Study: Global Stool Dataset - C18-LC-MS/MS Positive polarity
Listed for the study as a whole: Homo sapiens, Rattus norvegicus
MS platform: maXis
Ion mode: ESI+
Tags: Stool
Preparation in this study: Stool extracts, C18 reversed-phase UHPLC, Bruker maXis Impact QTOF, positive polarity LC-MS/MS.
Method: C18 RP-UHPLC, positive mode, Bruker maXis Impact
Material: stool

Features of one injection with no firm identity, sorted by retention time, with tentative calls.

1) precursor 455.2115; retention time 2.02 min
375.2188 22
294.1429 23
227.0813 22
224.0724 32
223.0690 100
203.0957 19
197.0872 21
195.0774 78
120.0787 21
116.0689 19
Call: Unassigned.

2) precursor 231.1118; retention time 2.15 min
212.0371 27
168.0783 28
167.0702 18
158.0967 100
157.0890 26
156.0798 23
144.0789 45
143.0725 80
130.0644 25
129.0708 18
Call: Tentative composition C13H15N2O2+. Some main peaks are unassigned, so the spectrum may be mixed.

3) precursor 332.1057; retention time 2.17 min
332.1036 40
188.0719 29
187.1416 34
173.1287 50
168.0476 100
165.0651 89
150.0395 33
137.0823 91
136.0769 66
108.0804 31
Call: Ion formula C16H18N3O3S+; adduct and structure open. This scan alone may not settle the call.

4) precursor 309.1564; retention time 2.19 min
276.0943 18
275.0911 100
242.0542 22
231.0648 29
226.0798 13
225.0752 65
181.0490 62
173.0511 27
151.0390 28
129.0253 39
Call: Not annotated.

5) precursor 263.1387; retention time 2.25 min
173.1049 12
170.0604 24 C11H8NO+ loss of C3H11NO2
166.0839 22
154.0656 16 C11H8N+
122.0591 11 C7H8NO+
121.0838 21
120.0801 100 C8H10N+
115.0512 14
110.0718 11
103.0555 15
Call: Tentative composition C14H19N2O3+. Class: Carboxylic acids and derivatives. Confidence 0.55.

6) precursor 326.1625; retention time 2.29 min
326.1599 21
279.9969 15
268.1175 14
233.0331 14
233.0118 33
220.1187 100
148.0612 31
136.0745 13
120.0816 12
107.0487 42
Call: Low-mass fragments fit 120.0816 C8H10N+.

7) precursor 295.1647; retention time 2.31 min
150.0735 11
139.0392 7 C7H7O3+
137.0771 13
136.0756 100 C8H10NO+
130.0868 7 C6H12NO2+
130.0634 8
120.0819 11
119.0500 28 C8H7O+
110.0695 8
91.0541 14 C7H7+
Call: [M+H]+ of C15H22N2O4; a weak lead is H-Tyr-Leu-OH, CC(C)CC(NC(=O)C(N)Cc1ccc(O)cc1)C(=O)O or something close to it. Class: Carboxylic acids and derivatives. Confidence 0.56.

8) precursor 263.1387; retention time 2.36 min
170.0595 21 C11H8NO+ loss of C3H11NO2
159.0614 11
145.0313 13
129.1005 11
121.0806 10
120.0798 100 C8H10N+
116.0705 15 C5H10NO2+
114.0592 10
104.0581 11
103.0547 28 C8H7+
Call: Ion C14H19N2O3+, likely [M+H]+ of C14H18N2O3; structure open. Class: Carboxylic acids and derivatives. Confidence 0.85.
